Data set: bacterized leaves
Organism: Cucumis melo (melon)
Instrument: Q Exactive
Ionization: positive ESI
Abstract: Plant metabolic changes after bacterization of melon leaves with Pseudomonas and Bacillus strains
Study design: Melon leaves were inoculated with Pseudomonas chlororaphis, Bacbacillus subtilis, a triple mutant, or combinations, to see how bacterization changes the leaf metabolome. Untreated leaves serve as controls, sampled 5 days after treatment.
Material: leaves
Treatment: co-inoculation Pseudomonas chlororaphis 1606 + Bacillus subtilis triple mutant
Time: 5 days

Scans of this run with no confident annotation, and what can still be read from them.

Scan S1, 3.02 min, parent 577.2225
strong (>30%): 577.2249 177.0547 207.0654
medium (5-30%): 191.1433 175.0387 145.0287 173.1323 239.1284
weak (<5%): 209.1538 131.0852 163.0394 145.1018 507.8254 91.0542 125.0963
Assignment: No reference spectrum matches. Tentative formulas, best first: C36H33O7+, score 0.75. The first would be C36H32O7 as [M+H]+. If C36H33O7+: assigned ions: 239.1284 C13H19O4+, 209.1538 C13H21O2+, 207.0654 C11H11O4+, 191.1433 C13H19O+, 177.0547 C10H9O3+, 175.0387 C10H7O3+, 173.1323 C13H17+, 163.0394 C9H7O3+, 145.1018 C11H13+, 145.0287 C9H5O2+, 131.0852 C10H11+, 125.0963 C8H13O+, 91.0542 C7H7+.

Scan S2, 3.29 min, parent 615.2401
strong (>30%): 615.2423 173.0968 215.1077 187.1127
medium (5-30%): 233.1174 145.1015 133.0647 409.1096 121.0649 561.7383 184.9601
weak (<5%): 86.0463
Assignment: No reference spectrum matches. Formula: undetermined. Fragments with one fitting formula: 145.1015 C11H13+, 121.0649 C8H9O+.

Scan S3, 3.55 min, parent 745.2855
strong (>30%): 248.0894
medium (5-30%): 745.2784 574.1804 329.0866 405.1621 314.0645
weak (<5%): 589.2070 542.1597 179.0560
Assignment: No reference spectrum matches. Tentative formulas, best first: C40H42N4NaO9+, score 0.08.

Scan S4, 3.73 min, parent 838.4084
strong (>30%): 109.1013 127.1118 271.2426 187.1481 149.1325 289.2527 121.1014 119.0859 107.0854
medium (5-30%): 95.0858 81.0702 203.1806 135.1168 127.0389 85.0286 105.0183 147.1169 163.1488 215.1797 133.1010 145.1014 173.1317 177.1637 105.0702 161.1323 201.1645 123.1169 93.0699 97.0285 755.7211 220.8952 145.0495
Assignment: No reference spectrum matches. Formula: undetermined. Fragments with one fitting formula: 163.1488 C12H19+, 161.1323 C12H17+, 149.1325 C11H17+, 147.1169 C11H15+, 145.1014 C11H13+, 145.0495 C6H9O4+, 135.1168 C10H15+, 133.1010 C10H13+, 127.1118 C8H15O+, 127.0389 C6H7O3+, 123.1169 C9H15+, 121.1014 C9H13+, 119.0859 C9H11+, 109.1013 C8H13+, 107.0854 C8H11+, 105.0702 C8H9+, 105.0183 C3H5O4+, 97.0285 C5H5O2+, 95.0858 C7H11+, 93.0699 C7H9+, 85.0286 C4H5O2+, 81.0702 C6H9+.

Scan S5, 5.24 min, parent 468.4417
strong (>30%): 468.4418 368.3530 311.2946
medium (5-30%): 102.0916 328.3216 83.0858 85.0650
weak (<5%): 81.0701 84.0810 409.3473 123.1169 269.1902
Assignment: Likely CCCCCCCCCCCCCCCCCC(=O)OCCN1C(C)(C)CC(O)CC1(C)C or a close isomer (C29H57NO3, [M+H]+). Class: Fatty Acyls.
Fragment ions: 468.4418 precursor; 368.3530 C23H46NO2+; 328.3216 C20H42NO2+; 311.2946 C20H39O2+; 123.1169 C9H15+; 102.0916 C5H12NO+; 85.0650 C5H9O+; 84.0810 C5H10N+; 83.0858 C6H11+; 81.0701 C6H9+
Candidates for C29H57NO3 [M+H]+, with the chance of each: CCCCCCCCCCCCCCCCCC(=O)OCCN1C(C)(C)CC(O)CC1(C)C, p=0.71; other, p=0.29

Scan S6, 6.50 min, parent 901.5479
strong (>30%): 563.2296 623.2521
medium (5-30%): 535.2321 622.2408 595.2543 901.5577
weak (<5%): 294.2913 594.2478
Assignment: Tentative composition C55H73N4O7+.
Fragment ions: 901.5577 precursor; 623.2521 C35H35N4O7+; 622.2408 C35H34N4O7+•; 595.2543 C34H35N4O6+; 563.2296 C33H31N4O5+; 535.2321 C29H33N3O7+•; 294.2913 C18H36N3+
Candidates for C55H72N4O7 [M+H]+, with the chance of each: C=CC1=C(C)C2=NC1=CC1=NC(=C(CC)C1=CO)C=c1[nH]c3c(c1C)C(=O)C(O)(C(=O)OC)C=3C1=NC(=C2)C(C)C1CCC(=O)OCC=C(C)CCCC(C)CCCC(C)CCCC(C)C, p=0.50; other, p=0.50

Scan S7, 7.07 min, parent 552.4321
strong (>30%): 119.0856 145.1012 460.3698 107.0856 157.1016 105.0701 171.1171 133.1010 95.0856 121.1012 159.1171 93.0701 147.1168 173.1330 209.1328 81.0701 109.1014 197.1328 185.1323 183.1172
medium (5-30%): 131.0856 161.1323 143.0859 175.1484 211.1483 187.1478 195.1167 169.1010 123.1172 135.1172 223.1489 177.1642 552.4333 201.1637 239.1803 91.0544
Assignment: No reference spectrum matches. Tentative formulas, best first: C38H54N3+, score 0.19. Fragments with one fitting formula: 173.1330 C13H17+, 171.1171 C13H15+, 169.1010 C13H13+, 161.1323 C12H17+, 159.1171 C12H15+, 157.1016 C12H13+, 147.1168 C11H15+, 145.1012 C11H13+, 143.0859 C11H11+, 135.1172 C10H15+, 133.1010 C10H13+, 131.0856 C10H11+, 123.1172 C9H15+, 121.1012 C9H13+, 119.0856 C9H11+, 109.1014 C8H13+, 107.0856 C8H11+, 105.0701 C8H9+, 95.0856 C7H11+, 93.0701 C7H9+, 91.0544 C7H7+, 81.0701 C6H9+. Possible markers: 91.0544 (benzyl or tropylium).

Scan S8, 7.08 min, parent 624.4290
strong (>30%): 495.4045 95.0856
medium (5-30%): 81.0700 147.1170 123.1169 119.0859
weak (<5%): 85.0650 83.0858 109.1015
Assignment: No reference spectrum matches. Formula: undetermined. Fragments with one fitting formula: 147.1170 C11H15+, 123.1169 C9H15+, 119.0859 C9H11+, 95.0856 C7H11+, 81.0700 C6H9+.

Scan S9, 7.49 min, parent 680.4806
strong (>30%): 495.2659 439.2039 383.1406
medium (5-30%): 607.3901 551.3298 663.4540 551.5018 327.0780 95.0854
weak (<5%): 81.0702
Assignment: Tentatively Tris(2,4-di-tert-butylphenyl)phosphate, CC(C)(C)c1ccc(OP(=O)(Oc2ccc(C(C)(C)C)cc2C(C)(C)C)Oc2ccc(C(C)(C)C)cc2C(C)(C)C)c(C(C)(C)C)c1 (C42H63O4P, [M+NH4]+).
Fragment ions: 663.4540 C42H64O4P+ (loss of NH3); 607.3901 C38H56O4P+ (loss of C4H11N); 551.3298 C34H48O4P+; 495.2659 C30H40O4P+; 439.2039 C26H32O4P+; 383.1406 C22H24O4P+; 327.0780 C18H16O4P+; 95.0854 C7H11+; 81.0702 C6H9+
Candidates for C42H63O4P [M+NH4]+, with the chance of each: Tris(2,4-di-tert-butylphenyl)phosphate, CC(C)(C)c1ccc(OP(=O)(Oc2ccc(C(C)(C)C)cc2C(C)(C)C)Oc2ccc(C(C)(C)C)cc2C(C)(C)C)c(C(C)(C)C)c1, p=0.66; other, p=0.34

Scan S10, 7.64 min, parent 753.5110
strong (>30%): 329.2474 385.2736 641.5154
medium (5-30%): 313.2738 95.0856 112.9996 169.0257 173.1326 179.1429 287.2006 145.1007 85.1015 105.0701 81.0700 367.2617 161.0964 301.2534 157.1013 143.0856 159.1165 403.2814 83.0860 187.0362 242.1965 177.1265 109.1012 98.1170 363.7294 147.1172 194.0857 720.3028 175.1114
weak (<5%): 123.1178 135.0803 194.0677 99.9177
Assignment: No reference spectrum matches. Tentative formulas, best first: C41H75N2O6P2+, score 0.13. Fragments with one fitting formula: 173.1326 C13H17+, 159.1165 C12H15+, 157.1013 C12H13+, 147.1172 C11H15+, 145.1007 C11H13+, 143.0856 C11H11+, 109.1012 C8H13+, 105.0701 C8H9+, 95.0856 C7H11+, 85.1015 C6H13+, 83.0860 C6H11+, 81.0700 C6H9+.

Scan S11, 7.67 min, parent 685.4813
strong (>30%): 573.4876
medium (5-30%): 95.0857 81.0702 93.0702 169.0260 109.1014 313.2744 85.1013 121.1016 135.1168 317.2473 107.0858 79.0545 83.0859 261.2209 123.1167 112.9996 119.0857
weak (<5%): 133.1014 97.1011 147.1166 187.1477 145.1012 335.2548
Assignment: Tentatively CCC=CCC=CCC=CCCCCCCCC(=O)OC(COC(=O)CCCCCCCCCCCCCCC)COP(=O)(O)OC or a related isomer (C38H69O8P, [M+H]+). Class: Glycerophospholipids.
Fragment ions: 573.4876 C37H65O4+; 317.2473 C21H33O2+; 313.2744 C19H37O3+; 261.2209 C18H29O+; 187.1477 C14H19+; 169.0260 C4H10O5P+; 147.1166 C11H15+; 145.1012 C11H13+; 135.1168 C10H15+; 133.1014 C10H13+; 123.1167 C9H15+; 121.1016 C9H13+; 119.0857 C9H11+; 112.9996 CH6O4P+; 109.1014 C8H13+; 107.0858 C8H11+; 97.1011 C7H13+; 95.0857 C7H11+; 93.0702 C7H9+; 85.1013 C6H13+; 83.0859 C6H11+; 81.0702 C6H9+; 79.0545 C6H7+
Candidates for C38H69O8P [M+H]+, with the chance of each: CCC=CCC=CCC=CCCCCCCCC(=O)OC(COC(=O)CCCCCCCCCCCCCCC)COP(=O)(O)OC, p=0.56; CCC=CCC=CCC=CCCCCCCCC(=O)OCC(COP(=O)(O)OC)OC(=O)CCCCCCCCCCCCCCC (in silico), p=0.05; other, p=0.39

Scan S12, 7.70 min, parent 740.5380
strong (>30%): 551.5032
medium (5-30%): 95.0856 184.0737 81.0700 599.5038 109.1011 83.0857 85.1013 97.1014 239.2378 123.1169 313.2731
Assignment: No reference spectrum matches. Tentative formulas, best first: C45H75NO5P+, score 0.15. Fragments with one fitting formula: 123.1169 C9H15+, 109.1011 C8H13+, 97.1014 C7H13+, 95.0856 C7H11+, 85.1013 C6H13+, 83.0857 C6H11+, 81.0700 C6H9+.
